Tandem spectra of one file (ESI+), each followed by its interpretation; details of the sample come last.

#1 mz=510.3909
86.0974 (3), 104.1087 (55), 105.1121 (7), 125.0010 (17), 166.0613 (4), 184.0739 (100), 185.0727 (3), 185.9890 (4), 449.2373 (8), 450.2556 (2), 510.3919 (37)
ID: C26H57NO6P+; most likely C26H56NO6P as [M+H]+. No structure assigned. Likely class: Glycerophospholipids. A better scan would help confirm this. (p = 0.92). RT = 7.6 min

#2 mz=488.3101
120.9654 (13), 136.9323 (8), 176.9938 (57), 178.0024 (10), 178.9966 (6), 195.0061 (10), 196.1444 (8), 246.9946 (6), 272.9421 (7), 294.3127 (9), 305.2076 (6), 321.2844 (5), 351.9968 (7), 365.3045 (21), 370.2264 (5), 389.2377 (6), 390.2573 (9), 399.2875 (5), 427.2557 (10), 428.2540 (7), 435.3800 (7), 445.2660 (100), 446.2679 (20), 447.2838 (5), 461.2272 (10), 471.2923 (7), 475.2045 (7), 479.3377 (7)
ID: Ion formula C23H48NNaO6P+; adduct and structure open. A better scan would help confirm this. RT = 7.6 min

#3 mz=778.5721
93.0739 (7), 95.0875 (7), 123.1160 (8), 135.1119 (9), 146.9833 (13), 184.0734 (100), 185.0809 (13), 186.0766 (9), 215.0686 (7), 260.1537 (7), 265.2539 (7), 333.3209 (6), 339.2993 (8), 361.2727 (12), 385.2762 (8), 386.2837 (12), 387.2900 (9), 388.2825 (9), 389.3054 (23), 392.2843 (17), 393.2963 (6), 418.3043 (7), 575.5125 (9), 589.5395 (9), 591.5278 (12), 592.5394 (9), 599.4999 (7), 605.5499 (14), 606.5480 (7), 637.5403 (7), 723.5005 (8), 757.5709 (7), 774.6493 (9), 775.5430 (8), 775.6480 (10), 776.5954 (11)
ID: Ion formula probably C45H81NO7P+. Likely class: Glycerophospholipids. (p = 0.74). RT = 7.6 min.
Peaks: 123.1160 C9H15+; 146.9833 C4H4O4P+; 185.0809 C9H13O4+; 215.0686 C6H16O6P+; 361.2727 C23H37O3+; 386.2837 C28H36N+; 387.2900 C25H39O3+; 388.2825 C24H38NO3+; 389.3054 C25H41O3+; 605.5499 C39H73O4+

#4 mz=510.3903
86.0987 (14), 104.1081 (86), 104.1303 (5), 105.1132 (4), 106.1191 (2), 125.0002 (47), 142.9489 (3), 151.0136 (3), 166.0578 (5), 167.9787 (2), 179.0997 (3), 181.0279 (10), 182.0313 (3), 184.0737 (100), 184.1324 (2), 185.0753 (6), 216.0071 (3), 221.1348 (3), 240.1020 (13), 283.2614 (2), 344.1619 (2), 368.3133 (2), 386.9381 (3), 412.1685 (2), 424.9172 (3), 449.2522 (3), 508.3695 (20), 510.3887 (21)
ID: A weak lead: LPC O-18:0, C26H56NO6P, [M+H]+. A better scan would help confirm this. (p = 0.62). RT = 7.6 min.
Peaks: 125.0002 C2H6O4P+; 510.3887 C26H57NO6P+ precursor

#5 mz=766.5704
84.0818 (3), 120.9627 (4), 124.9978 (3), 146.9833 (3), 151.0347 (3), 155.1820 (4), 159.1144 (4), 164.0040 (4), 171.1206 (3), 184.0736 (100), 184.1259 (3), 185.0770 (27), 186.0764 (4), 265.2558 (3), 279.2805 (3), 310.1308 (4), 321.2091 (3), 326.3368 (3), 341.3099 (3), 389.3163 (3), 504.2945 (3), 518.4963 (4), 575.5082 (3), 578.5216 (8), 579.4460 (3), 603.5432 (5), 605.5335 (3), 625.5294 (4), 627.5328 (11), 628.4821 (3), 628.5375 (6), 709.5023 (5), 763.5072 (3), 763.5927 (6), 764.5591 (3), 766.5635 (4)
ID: Ion formula probably C44H81NO7P+. (p = 0.74). RT = 7.6 min.
Peaks: 625.5294 C38H74O4P+; 627.5328 C41H71O4+

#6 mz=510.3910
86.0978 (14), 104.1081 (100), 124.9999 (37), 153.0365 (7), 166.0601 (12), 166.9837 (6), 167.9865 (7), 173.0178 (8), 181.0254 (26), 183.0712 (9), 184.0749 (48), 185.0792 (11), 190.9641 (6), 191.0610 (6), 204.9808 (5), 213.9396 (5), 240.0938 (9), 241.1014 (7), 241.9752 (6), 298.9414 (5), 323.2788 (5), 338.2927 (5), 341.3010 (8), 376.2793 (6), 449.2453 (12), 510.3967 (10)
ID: Ion formula C26H57NO6P+; adduct and structure open. A better scan would help confirm this. RT = 7.7 min

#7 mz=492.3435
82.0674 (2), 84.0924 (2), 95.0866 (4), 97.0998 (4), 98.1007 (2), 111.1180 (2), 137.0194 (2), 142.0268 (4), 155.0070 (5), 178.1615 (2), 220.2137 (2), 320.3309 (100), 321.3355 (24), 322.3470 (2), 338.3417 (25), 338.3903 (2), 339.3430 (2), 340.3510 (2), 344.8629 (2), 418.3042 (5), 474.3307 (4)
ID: Likely the lipid LPE O-20:2 (C25H50NO6P, [M+H]+). (p = 0.86). RT = 7.7 min.
Peaks: 320.3309 C22H42N+; 338.3417 C22H44NO+

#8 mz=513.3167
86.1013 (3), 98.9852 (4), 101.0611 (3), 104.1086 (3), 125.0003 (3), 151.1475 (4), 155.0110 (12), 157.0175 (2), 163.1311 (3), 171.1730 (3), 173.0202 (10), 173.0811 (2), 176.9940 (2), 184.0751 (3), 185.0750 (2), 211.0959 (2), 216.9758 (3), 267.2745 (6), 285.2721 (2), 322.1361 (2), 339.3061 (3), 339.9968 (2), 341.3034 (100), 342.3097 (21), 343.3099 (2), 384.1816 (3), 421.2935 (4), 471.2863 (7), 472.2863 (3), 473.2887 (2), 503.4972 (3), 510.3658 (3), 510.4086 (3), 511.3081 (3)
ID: A weak lead: LPG 18:0, C24H49O9P, [M+H]+. A better scan would help confirm this. (p = 0.69). RT = 7.7 min.
Peaks: 155.0110 C3H8O5P+; 173.0202 C3H10O6P+; 341.3034 C21H41O3+

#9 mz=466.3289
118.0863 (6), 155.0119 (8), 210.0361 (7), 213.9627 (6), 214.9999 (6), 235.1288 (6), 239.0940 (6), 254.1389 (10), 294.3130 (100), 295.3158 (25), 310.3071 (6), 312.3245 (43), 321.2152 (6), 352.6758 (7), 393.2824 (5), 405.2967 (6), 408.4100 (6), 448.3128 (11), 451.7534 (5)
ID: Ion formula C23H49NO6P+; adduct and structure open. A better scan would help confirm this. RT = 7.7 min

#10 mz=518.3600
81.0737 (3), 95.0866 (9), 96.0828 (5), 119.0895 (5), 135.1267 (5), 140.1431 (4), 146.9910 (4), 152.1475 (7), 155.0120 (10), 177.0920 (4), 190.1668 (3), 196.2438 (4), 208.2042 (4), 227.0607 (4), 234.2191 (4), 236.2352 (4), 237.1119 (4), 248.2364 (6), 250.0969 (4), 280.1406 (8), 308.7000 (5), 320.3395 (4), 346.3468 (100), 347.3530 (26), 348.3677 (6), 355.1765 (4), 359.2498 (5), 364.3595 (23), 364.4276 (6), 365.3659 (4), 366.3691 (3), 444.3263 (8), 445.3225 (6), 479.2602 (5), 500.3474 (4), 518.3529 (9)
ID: A weak lead: LPE O-22:3, C27H52NO6P, [M+H]+. A better scan would help confirm this. (p = 0.69). RT = 7.9 min.
Peaks: 140.1431 C9H18N+; 248.2364 C17H30N+; 346.3468 C24H44N+

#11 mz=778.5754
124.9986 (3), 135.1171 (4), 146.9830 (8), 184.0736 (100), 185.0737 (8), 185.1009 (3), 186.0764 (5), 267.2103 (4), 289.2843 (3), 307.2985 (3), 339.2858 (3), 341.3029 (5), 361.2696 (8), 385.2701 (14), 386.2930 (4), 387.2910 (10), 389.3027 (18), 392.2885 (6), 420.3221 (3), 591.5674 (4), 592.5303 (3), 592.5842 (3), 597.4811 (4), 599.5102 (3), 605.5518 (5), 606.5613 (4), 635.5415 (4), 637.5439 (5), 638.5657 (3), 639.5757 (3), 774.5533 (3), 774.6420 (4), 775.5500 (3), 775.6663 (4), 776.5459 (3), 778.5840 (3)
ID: C45H81NO7P+; most likely C45H80NO7P as [M+H]+. No structure assigned. Likely class: Glycerophospholipids. (p = 0.89). RT = 7.9 min.
Peaks: 135.1171 C10H15+; 146.9830 C4H4O4P+; 385.2701 C18H42O6P+; 387.2910 C28H37N+•; 606.5613 C42H72NO+; 635.5415 C43H71O3+

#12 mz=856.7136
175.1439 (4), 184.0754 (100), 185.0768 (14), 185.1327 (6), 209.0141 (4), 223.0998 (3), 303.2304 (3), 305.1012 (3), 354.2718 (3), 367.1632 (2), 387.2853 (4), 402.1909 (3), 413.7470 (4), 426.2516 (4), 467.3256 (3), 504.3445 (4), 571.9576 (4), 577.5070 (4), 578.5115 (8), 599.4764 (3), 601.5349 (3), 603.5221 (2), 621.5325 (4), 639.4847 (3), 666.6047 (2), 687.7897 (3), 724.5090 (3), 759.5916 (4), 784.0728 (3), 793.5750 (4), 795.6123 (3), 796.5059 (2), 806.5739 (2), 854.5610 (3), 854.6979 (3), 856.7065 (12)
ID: Likely the lipid PC O-42:2 (C50H98NO7P, [M+H]+). (p = 0.74). RT = 8.0 min.
Peaks: 185.1327 C14H17+; 504.3445 C26H51NO6P+; 578.5115 C36H68NO4+; 856.7065 C50H99NO7P+ precursor

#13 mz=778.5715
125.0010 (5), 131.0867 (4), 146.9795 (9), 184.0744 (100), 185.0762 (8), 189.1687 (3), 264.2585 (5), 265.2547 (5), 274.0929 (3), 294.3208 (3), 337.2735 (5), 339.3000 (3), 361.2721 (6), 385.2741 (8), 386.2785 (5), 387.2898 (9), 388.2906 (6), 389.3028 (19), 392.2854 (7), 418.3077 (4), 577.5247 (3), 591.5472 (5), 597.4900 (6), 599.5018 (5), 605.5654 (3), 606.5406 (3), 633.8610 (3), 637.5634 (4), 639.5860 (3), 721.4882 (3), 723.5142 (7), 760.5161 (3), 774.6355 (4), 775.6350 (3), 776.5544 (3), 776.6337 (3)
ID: Ion formula C45H81NO7P+; adduct and structure open. A better scan would help confirm this. RT = 8.1 min

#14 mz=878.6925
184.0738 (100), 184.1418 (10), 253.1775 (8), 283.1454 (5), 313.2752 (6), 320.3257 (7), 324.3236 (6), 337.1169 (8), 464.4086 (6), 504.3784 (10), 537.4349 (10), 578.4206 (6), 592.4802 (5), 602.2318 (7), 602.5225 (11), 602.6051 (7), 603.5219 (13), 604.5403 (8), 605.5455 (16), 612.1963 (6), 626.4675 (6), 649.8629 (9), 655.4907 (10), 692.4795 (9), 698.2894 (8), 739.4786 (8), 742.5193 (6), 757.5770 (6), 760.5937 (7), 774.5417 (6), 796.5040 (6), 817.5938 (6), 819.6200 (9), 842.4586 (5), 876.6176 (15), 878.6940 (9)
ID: Ion formula probably C52H95NO7P+. What was isolated is the M+2 isotope of that ion. (p = 0.53). RT = 8.2 min

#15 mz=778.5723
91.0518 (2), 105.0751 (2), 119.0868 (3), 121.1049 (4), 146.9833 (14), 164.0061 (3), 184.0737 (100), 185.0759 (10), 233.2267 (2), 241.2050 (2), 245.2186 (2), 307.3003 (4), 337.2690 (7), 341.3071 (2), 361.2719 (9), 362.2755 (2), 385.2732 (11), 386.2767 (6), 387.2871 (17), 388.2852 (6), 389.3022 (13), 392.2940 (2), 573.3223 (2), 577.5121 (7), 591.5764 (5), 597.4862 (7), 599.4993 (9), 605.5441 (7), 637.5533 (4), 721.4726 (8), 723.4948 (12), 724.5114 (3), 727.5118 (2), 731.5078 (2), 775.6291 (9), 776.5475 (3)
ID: C45H81NO7P+; most likely C45H80NO7P as [M+H]+. No structure assigned. Likely class: Glycerophospholipids. A better scan would help confirm this. (p = 0.90). RT = 8.2 min.
Peaks: 146.9833 C4H4O4P+; 361.2719 C23H37O3+; 385.2732 C25H37O3+; 388.2852 C24H38NO3+

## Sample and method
Organism or sample type: Homo sapiens
Acquired on: maXis
Study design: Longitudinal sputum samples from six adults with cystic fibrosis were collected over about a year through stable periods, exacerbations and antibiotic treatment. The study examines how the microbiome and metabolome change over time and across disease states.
Clinical group: cystic fibrosis
Material: sputum
Method: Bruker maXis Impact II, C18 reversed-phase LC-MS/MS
Extract: ethyl acetate and methanol
Study: Longitudinal CF Sputum Samples
